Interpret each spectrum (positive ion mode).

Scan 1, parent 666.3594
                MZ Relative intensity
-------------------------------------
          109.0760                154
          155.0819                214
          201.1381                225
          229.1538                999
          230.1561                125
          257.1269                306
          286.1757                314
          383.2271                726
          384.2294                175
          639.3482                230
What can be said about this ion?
C34H48N7O7+; most likely C34H47N7O7 as [M+H]+. No structure assigned. Eluted at 280 s.
Assigned peaks: 109.0760 C6H9N2+; 155.0819 C7H11N2O2+; 201.1381 C13H17N2+; 229.1538 C11H21N2O3+; 639.3482 C33H47N6O7+

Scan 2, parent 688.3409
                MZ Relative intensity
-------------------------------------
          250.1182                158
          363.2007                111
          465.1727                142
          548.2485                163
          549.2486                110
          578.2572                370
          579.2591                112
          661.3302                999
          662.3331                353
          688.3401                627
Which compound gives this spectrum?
C34H47N7NaO7+; most likely C34H47N7O7 as [M+Na]+. No structure assigned. Another ion of the same compound would help confirm this. Eluted at 281 s.
Assigned peaks: 661.3302 C33H46N6NaO7+; 688.3401 C34H47N7NaO7+ (precursor)

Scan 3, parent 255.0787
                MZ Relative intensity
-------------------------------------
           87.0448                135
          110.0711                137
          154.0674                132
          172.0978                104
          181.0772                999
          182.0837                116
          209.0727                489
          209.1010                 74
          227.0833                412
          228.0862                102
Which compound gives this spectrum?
C14H11N2O3+; most likely C14H10N2O3 as [M+H]+. No structure assigned. A better scan would help confirm this. Eluted at 287 s.
Assigned peaks: 181.0772 C12H9N2+; 209.0727 C13H9N2O+; 227.0833 C13H11N2O2+

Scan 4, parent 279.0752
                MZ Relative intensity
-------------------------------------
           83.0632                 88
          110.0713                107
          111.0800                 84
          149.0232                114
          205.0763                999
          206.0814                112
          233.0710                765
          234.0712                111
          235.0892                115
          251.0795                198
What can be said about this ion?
Losses from the precursor: CO to 251.0795, CH2O2 to 233.0710, C2H2O3 to 205.0763. Eluted at 292 s.

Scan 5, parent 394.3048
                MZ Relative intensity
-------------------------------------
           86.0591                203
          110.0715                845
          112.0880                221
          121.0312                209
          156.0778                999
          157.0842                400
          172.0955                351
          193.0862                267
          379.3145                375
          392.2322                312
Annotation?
Tentatively C16:0 N-Acyl Histidine, CCCCCCCCCCCCCCCC(=O)NC(Cc1cnc[nH]1)C(=O)O or a related isomer (C22H39N3O3, [M+H]+). A better scan would help confirm this. Eluted at 374 s.
Candidates for C22H39N3O3 [M+H]+, with the chance of each: C16:0 N-Acyl Histidine, CCCCCCCCCCCCCCCC(=O)NC(Cc1cnc[nH]1)C(=O)O: 11%; CCCCCCCCCCCCCC(=O)NC(Cc1cnc[nH]1)C(=O)OCC: 3%; other: 86%
Assigned peaks: 86.0591 C4H8NO+; 110.0715 C5H8N3+; 112.0880 C5H10N3+; 156.0778 C6H10N3O2+; 172.0955 C8H14NO3+; 193.0862 C11H13O3+

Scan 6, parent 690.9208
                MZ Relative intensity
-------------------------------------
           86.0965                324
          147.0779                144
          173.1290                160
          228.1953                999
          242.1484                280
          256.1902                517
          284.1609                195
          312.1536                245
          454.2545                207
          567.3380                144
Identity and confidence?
Small ions: 86.0965 C5H12N+. Often a marker: 86.0965 (leucine or isoleucine immonium); isomers are possible. Eluted at 419 s.

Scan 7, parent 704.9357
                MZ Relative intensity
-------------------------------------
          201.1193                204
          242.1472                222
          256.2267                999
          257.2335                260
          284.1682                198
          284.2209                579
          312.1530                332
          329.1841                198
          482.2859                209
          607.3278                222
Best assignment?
Not annotated. Eluted at 446 s.

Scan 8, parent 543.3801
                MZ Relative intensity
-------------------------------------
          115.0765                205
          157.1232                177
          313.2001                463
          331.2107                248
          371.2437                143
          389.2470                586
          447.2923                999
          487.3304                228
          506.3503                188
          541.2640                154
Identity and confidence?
No confident match or formula. Eluted at 470 s.

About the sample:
Source given for the study: environmental samples
Mass spectrometer: maXis
Preparation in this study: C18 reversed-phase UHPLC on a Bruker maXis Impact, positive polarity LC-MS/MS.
Material: bacterial isolate
Setting: cave
Title: Cave Bacteria Metabolic Profiling
